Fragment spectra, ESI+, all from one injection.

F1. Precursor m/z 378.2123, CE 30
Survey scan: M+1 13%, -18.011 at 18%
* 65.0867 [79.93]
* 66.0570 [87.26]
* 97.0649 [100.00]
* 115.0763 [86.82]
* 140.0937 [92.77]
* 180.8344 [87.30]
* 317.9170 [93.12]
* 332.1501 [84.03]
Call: Ion formula probably C17H32NO8+. A better scan would help confirm this. Some main peaks are unassigned, so the spectrum may be mixed. Retention time: 874 s.

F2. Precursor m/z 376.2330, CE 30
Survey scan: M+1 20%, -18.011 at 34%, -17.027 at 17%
* 88.1119 [100.00] "C5H14N+"
* 101.0591 [76.03] "C5H9O2+"
* 114.0559 [65.23]
* 163.0288 [72.66]
Call: Ion formula probably C18H34NO7+. A better scan would help confirm this. Confidence 0.83. Retention time: 875 s.

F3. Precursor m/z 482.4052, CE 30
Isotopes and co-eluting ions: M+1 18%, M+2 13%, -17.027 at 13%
* 68.0819 [29.71]
* 89.0595 [100.00]
* 97.0647 [31.62] "C6H9O+"
* 133.0861 [98.05]
* 204.2077 [33.30]
* 215.7543 [29.91]
* 273.8690 [36.40]
* 283.1762 [35.91]
* 311.3661 [29.81] "C22H47+"
Call: Likely formula C25H52O7 ([M+NH4]+, ion C25H56NO7+). Class: Organooxygen compounds. A better scan would help confirm this. Confidence 0.92. Retention time: 873 s.
Candidates for C25H52O7 [M+NH4]+, with the chance of each: CCCCCCCCCCCCCOCCOCCOCCOCCOCCOCCO: 30%; CCCCCCCCCCCC(C)OCCOCCOCCOCCOCCOCCO (in silico): 4%; CC(C)CCCCCCCCCCOCCOCCOCCOCCOCCOCCO: 3%; something else: 63%

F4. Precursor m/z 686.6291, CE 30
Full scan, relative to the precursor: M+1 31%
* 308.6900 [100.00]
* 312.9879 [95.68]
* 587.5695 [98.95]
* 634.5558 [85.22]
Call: Reads as inorganic or metal-containing ion. Confidence 0.65. Retention time: 876 s.

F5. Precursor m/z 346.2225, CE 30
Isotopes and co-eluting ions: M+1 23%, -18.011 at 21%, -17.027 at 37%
* 65.0446 [73.88]
* 66.9987 [81.59]
* 99.0445 [100.00] "C5H7O2+"
* 140.0501 [91.50] "C10H6N+"
Call: Ion formula probably C17H32NO6+. A better scan would help confirm this. Confidence 0.87. Retention time: 876 s.

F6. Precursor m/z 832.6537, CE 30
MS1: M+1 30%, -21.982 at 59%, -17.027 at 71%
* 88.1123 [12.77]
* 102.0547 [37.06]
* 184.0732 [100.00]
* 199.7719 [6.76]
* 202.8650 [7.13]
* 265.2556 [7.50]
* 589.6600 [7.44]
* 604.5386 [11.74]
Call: Small ions: 102.0547 C4H8NO2+, 88.1123 C5H14N+. No confident formula. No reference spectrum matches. Retention time: 874 s.

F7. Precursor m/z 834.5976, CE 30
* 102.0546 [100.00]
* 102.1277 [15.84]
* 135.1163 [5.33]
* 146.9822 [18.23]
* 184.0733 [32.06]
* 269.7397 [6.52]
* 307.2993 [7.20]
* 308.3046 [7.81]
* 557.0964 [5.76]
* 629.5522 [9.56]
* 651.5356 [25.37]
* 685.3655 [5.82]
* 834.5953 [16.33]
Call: Small ions: 135.1163 C10H15+, 102.1277 C6H16N+, 102.0546 C4H8NO2+. No confident formula. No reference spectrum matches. The spectrum may be mixed. Retention time: 877 s.

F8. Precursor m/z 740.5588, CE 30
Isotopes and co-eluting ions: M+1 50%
* 85.1016 [51.32] "C6H13+"
* 283.2757 [39.55]
* 337.2762 [100.00] "C24H35N+•"
* 363.1114 [33.72]
* 599.5415 [74.22]
Call: Ion formula probably C42H79NO7P+. Retention time: 877 s.

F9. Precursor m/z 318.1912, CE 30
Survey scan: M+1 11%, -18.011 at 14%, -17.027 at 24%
* 60.0292 [41.63]
* 97.0646 [73.14] "C6H9O+"
* 99.0439 [100.00] "C5H7O2+"
* 115.0752 [53.71] "C6H11O2+"
* 235.1645 [45.68]
* 258.2258 [39.01]
Call: Ion formula probably C15H28NO6+. A better scan would help confirm this. Confidence 0.87. Retention time: 876 s.

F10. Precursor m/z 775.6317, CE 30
* 184.0732 [100.00] "C5H15NO4P+"
* 185.0768 [10.60]
Call: Probably SM 38:1;O3, C43H88N2O7P, as [M]+. Confidence 0.85. The spectrum may be mixed. Retention time: 874 s.

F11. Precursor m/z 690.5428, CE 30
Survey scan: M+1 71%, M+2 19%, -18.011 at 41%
* 83.0855 [58.69] "C6H11+"
* 88.1017 [18.88]
* 97.1011 [56.35] "C7H13+"
* 111.1168 [37.57] "C8H15+"
* 549.5275 [100.00]
* 630.5220 [21.06] "C36H73NO5P+ (loss of C2H4O2)"
Call: Composition C38H77NO7P+; not identified further. Class: Glycerophospholipids. Confidence 0.97. Retention time: 877 s.

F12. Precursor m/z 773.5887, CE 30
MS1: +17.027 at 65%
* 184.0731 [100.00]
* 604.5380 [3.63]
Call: Lipid PE 38:2 (C43H82NO8P, [M+H]+); chains and positions are not fixed. What was isolated is the M+1 isotope of that ion. Confidence 0.90. Retention time: 874 s.

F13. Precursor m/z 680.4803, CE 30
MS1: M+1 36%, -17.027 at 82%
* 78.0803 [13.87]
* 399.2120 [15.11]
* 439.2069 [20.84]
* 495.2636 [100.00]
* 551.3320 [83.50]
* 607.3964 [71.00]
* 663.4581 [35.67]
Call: Ion formula probably C42H67NO4P+. A better scan would help confirm this. Retention time: 877 s.

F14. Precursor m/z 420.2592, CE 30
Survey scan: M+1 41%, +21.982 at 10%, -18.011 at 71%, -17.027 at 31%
* 83.0065 [85.94]
* 97.0645 [100.00] "C6H9O+"
* 123.0806 [83.74] "C8H11O+"
* 290.0808 [68.07]
Call: Ion formula probably C20H38NO8+. Another ion of the same compound would help confirm this. Confidence 0.64. Retention time: 876 s.

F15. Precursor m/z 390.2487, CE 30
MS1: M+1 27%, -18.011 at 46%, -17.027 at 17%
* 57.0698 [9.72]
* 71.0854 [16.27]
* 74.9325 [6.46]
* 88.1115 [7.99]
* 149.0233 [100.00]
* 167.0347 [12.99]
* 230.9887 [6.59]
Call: Small ions: 88.1115 C5H14N+, 71.0854 C5H11+, 57.0698 C4H9+. No confident formula. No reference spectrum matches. Retention time: 875 s.

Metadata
Organism: Caenorhabditis elegans
MS platform: Thermo Orbitrap ID-X Tribrid
Time: day 1 adult
Method: positive mode lipidomics, C18
Material: whole worms (day 1 adults)
Medium: NGM plates with OP50, 51 mM NaCl
Genotype: wild type
This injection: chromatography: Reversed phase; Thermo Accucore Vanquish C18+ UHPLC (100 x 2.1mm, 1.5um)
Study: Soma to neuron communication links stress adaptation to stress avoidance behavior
